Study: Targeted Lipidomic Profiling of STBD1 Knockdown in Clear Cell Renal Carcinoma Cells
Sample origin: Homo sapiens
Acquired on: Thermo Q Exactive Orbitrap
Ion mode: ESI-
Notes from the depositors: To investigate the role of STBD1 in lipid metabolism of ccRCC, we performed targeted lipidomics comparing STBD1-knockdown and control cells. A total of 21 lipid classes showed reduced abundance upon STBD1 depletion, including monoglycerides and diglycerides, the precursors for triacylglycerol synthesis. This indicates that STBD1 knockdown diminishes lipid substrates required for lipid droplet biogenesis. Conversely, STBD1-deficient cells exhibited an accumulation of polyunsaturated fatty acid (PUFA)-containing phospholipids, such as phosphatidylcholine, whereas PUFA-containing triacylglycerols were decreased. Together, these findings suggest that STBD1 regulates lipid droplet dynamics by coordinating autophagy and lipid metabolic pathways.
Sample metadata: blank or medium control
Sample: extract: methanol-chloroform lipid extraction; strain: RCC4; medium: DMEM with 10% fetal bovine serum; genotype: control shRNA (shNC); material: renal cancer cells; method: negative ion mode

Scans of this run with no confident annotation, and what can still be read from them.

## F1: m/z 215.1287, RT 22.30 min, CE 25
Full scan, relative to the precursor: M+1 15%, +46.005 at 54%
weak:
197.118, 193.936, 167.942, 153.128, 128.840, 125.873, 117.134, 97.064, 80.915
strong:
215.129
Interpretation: Ion C11H19O4-, likely [M-H]- of C11H20O4; structure open.

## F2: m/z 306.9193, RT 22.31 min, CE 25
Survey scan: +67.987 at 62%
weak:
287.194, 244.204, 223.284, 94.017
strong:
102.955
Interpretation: Likely salt cluster ion: C4H4O8ClNa4-. A better scan would help confirm this.

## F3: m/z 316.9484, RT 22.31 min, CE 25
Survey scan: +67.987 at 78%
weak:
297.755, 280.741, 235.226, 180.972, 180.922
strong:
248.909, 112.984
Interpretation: Likely inorganic or metal-containing ion.

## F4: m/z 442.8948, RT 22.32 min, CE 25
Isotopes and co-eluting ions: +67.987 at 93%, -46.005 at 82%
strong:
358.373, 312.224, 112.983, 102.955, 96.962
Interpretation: Likely inorganic or metal-containing ion.

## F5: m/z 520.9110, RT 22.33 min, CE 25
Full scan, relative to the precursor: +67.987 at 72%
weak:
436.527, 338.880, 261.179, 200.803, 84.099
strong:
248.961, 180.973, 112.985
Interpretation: Likely inorganic or metal-containing ion.

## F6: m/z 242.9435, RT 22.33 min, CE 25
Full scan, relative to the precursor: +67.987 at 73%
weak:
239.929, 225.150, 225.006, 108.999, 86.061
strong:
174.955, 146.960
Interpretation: Likely inorganic or metal-containing ion. A better scan would help confirm this.

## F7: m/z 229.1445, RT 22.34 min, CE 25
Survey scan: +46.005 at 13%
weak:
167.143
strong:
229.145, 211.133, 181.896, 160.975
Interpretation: Best ion formula, uncertain: C12H21O4-.

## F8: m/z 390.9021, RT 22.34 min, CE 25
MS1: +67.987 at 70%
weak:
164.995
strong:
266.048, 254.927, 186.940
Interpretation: Likely inorganic or metal-containing ion.
